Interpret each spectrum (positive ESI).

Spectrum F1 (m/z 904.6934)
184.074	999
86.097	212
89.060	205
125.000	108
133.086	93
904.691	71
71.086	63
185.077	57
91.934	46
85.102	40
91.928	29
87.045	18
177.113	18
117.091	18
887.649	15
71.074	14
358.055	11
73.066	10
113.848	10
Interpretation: By mass alone: 89.060 C4H9O2+, 86.097 C5H12N+, 71.086 C5H11+. Commonly read as 89.060 (polyethylene glycol unit), though other structures fit. Formula: undetermined. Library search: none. Elutes at 411 s.

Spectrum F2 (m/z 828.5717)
645.508	999
828.574	616	C43H84NNaO10P+ precursor
86.097	453	C5H12N+
769.499	272	C40H75NaO10P+ (loss of C3H9N)
646.511	269
146.982	197	C2H5NaO4P+
184.074	136
770.508	70
81.071	50	C6H9+
95.086	45	C7H11+
71.074	45
67.055	42	C5H7+
92.065	22
83.086	16
125.000	16
71.086	16
645.417	15
85.102	13
109.102	13
513.264	13
92.060	12
69.071	10
107.086	10
Interpretation: A weak lead: PC 35:1;O2, C43H84NO10P, [M+Na]+. Confidence 0.58. Elutes at 406 s.

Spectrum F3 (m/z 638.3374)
621.312	999	C33H51O7P2+ (loss of NH3)
223.052	867
509.186	523	C25H35O7P2+ (loss of C8H19N)
279.115	379
453.123	300	C21H27O7P2+ (loss of C12H27N)
57.071	279	C4H9+
565.249	272	C29H43O7P2+ (loss of C4H11N)
622.316	252
271.206	207	C19H27O+
215.143	143	C15H19O+
335.177	130
241.063	122	C11H14O4P+
510.189	105
147.117	89	C11H15+
397.061	84	C17H19O7P2+
159.081	77	C11H11O+
297.126	66	C15H22O4P+
175.016	61	C6H8O4P+
143.086	55	C11H11+
433.156	54	C19H31O7P2+
69.035	50
141.070	50	C11H9+
83.050	48	C5H7O+
454.126	44
205.042	43
243.174	42	C17H23O+
213.164	42	C16H21+
566.252	42
Interpretation: Tentatively CC(C)(C)c1ccc(OP2OCC3(CO2)COP(=O)(Oc2ccc(C(C)(C)C)cc2C(C)(C)C)OC3)c(C(C)(C)C)c1 (C33H50O7P2, [M+NH4]+). Confidence 0.55. Elutes at 404 s.
Candidates for C33H50O7P2 [M+NH4]+, with the chance of each: CC(C)(C)c1ccc(OP2OCC3(CO2)COP(=O)(Oc2ccc(C(C)(C)C)cc2C(C)(C)C)OC3)c(C(C)(C)C)c1 (55%); something else (45%)

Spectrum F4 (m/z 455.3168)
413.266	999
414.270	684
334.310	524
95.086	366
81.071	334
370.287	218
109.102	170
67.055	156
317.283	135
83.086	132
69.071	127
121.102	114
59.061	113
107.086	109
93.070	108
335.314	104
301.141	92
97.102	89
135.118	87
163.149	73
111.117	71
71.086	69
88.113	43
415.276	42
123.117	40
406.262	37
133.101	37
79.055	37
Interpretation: By mass alone: 163.149 C12H19+, 135.118 C10H15+, 121.102 C9H13+, 111.117 C8H15+, 109.102 C8H13+, 107.086 C8H11+, 97.102 C7H13+, 95.086 C7H11+, 93.070 C7H9+, 83.086 C6H11+, 81.071 C6H9+, 71.086 C5H11+, 69.071 C5H9+, 67.055 C5H7+, 59.061 C2H7N2+. Formula: undetermined. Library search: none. Elutes at 413 s.

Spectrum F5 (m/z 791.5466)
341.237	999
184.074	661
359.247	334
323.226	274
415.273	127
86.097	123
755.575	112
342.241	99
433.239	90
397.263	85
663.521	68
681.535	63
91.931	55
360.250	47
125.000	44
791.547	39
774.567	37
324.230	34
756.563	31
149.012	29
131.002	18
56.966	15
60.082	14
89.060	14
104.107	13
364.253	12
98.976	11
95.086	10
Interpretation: Mass differences fit HCl to 755.575. By mass alone: 86.097 C5H12N+. Formula: undetermined. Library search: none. Elutes at 401 s.

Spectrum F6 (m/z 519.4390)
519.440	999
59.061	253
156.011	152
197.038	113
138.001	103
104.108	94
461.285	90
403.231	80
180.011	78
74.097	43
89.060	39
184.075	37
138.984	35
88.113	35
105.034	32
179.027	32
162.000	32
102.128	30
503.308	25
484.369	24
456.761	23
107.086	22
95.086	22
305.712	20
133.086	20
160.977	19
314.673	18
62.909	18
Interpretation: The ion is C31H60NaO4+. Another ion of the same compound would help confirm this. Elutes at 409 s.

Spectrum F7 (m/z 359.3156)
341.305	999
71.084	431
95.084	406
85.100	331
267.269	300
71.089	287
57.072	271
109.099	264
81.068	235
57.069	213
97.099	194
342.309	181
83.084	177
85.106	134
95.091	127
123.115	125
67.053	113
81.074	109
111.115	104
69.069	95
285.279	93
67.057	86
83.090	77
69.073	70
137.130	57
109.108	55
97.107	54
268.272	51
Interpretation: Tentative composition C21H43O4+. Another ion of the same compound would help confirm this. Elutes at 406 s.

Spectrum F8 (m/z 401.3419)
401.343	999	C27H45O2+ precursor
59.061	212
81.071	180	C6H9+
95.086	149	C7H11+
91.931	85
109.102	67	C8H13+
93.070	67	C7H9+
383.330	58	C27H43O+ (loss of H2O)
88.113	57
129.055	54
69.071	54	C5H9+
175.113	52	C12H15O+
71.087	48	C5H11+
185.115	42
111.044	40	C6H7O2+
267.079	40
50.063	40
57.071	39	C4H9+
91.878	39
55.055	38	C4H7+
108.847	38
Interpretation: C27H45O2+; most likely C27H44O2 as [M+H]+. No structure assigned. Confidence 0.79. Elutes at 417 s.
Candidates for C27H44O2 [M+H]+, with the chance of each: 7-Oxocholesterol, CC(C)CCCC(C)C1CCC2C3C(=O)C=C4CC(O)CCC4(C)C3CCC12C (23%); CC(C)CCCC(C)C1CCC2C3CCC45OC4C(=O)CCC5(C)C3CCC12C (7%); CC(C)CCCC(C)C1CCC2C3CC(=O)OC45CC4CCC5(C)C3CCC12C (5%); CC(C)CCCC(C)C1CCC2C3CCC4C(=O)C(=O)CCC4(C)C3CCC12C (4%); CC(C)CCCC(C)C1CCC2C3CC(=O)C4C(=O)CCCC4(C)C3CCC12C (3%); something else (58%)

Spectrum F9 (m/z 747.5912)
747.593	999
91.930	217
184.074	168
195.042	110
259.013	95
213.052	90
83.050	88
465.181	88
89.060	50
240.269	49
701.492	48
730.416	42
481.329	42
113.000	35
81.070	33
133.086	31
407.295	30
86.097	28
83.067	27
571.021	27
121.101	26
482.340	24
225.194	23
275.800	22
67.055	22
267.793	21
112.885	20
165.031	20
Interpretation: By mass alone: 89.060 C4H9O2+, 86.097 C5H12N+, 81.070 C6H9+, 67.055 C5H7+. Commonly read as 89.060 (polyethylene glycol unit), though other structures fit. Formula: undetermined. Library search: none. Elutes at 405 s.

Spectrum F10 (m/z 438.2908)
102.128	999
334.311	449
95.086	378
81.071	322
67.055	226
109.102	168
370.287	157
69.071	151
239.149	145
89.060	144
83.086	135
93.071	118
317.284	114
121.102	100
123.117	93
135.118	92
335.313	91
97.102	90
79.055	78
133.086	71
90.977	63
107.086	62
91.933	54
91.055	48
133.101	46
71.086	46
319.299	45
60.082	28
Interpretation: By mass alone: 135.118 C10H15+, 121.102 C9H13+, 109.102 C8H13+, 107.086 C8H11+, 102.128 C6H16N+, 97.102 C7H13+, 95.086 C7H11+, 93.071 C7H9+, 89.060 C4H9O2+, 83.086 C6H11+, 81.071 C6H9+, 79.055 C6H7+, 69.071 C5H9+, 67.055 C5H7+. Formula: undetermined. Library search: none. Elutes at 409 s.

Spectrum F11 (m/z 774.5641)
184.074	999
86.097	129	C5H12N+
774.562	116	C42H81NO9P+ precursor
125.000	85	C2H6O4P+
91.933	82
59.061	76
91.927	30
73.029	28
547.817	24
123.872	19
285.864	18
71.059	16
Interpretation: Likely the lipid PC 34:2;O (C42H80NO9P, [M+H]+). Confidence 0.86. Elutes at 414 s.

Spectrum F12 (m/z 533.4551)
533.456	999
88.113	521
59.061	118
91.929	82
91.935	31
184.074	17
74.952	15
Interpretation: The ion is C32H62NaO4+. Another ion of the same compound would help confirm this. Elutes at 408 s.

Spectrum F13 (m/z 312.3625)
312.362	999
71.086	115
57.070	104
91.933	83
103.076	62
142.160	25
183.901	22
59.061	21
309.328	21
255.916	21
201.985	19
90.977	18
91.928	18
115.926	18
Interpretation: C21H46N+; most likely C21H45N as [M+H]+. No structure assigned. Elutes at 413 s.

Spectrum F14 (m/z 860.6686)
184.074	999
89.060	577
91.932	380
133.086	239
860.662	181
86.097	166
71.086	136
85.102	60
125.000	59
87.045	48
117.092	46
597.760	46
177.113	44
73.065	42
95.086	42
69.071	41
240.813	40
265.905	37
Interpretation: By mass alone: 89.060 C4H9O2+, 86.097 C5H12N+, 85.102 C6H13+, 71.086 C5H11+. Commonly read as 89.060 (polyethylene glycol unit), though other structures fit. Formula: undetermined. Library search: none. Elutes at 414 s.

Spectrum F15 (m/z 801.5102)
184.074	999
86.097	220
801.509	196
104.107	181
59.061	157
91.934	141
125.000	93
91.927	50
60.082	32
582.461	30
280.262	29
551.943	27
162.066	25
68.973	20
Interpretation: By mass alone: 104.107 C5H14NO+, 86.097 C5H12N+, 59.061 C2H7N2+. Commonly read as 104.107 (choline), though other structures fit. Formula: undetermined. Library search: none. Elutes at 414 s.

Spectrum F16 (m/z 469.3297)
469.329	999	C28H46NaO4+ precursor
91.931	597
59.061	391
88.113	361
89.060	330
71.086	277	C5H11+
57.071	260	C4H9+
147.066	198	C6H11O4+
101.060	139	C5H9O2+
129.055	123	C6H9O3+
111.044	120	C6H7O2+
133.087	118
283.177	105
329.172	88	C18H26NaO4+ (loss of C10H20)
85.102	85	C6H13+
216.904	70
109.102	64	C8H13+
251.761	59
400.677	58
97.989	52
Interpretation: Tentative composition C28H46NaO4+. Another ion of the same compound would help confirm this. Confidence 0.73. Elutes at 411 s.

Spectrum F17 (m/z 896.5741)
184.074	999
86.097	241	C5H12N+
645.509	108	C40H69O6+
125.000	102	C2H6O4P+
828.577	96
896.572	44
185.077	39
864.552	34
104.108	33
846.537	31
91.931	30
878.562	29
146.982	29
646.509	28
71.074	28
829.578	26
Interpretation: Likely the lipid PC 44:11;O (C52H82NO9P, [M+H]+). Confidence 0.85. Elutes at 404 s.

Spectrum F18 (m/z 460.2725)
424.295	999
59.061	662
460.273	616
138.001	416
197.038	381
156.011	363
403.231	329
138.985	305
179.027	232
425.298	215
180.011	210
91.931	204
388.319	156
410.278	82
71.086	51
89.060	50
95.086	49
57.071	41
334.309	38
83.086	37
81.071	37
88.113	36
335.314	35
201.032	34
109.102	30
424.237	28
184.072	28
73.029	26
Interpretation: Mass differences fit HCl to 424.295. By mass alone: 89.060 C4H9O2+, 71.086 C5H11+, 59.061 C2H7N2+. Formula: undetermined. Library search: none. Elutes at 409 s.

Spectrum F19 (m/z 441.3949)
59.061	999
71.086	429	C5H11+
57.071	353	C4H9+
101.060	350	C5H9O2+
129.055	320	C6H9O3+
111.045	252	C6H7O2+
147.066	251	C6H11O4+
91.930	248
85.102	174	C6H13+
95.086	128	C7H11+
81.071	127	C6H9+
88.113	116
67.055	73	C5H7+
241.180	66	C14H25O3+
335.314	50
69.071	48	C5H9+
87.045	44	C4H7O2+
334.310	42
370.172	42
55.055	41	C4H7+
184.074	39
416.721	35
109.102	34
89.061	34
83.050	34
159.978	33
83.086	32
121.101	32
Interpretation: C27H53O4+; most likely C27H52O4 as [M+H]+. No structure assigned. Likely class: Fatty Acyls. Confidence 0.88. Elutes at 416 s.
Candidates for C27H52O4 [M+H]+, with the chance of each: CCCCCCCCCCCCCOC(=O)CCCCC(=O)OCCCCCCCC (in silico) (14%); something else (86%)

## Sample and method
Organism: Homo sapiens
Acquired on: Q-Exactive
Preparation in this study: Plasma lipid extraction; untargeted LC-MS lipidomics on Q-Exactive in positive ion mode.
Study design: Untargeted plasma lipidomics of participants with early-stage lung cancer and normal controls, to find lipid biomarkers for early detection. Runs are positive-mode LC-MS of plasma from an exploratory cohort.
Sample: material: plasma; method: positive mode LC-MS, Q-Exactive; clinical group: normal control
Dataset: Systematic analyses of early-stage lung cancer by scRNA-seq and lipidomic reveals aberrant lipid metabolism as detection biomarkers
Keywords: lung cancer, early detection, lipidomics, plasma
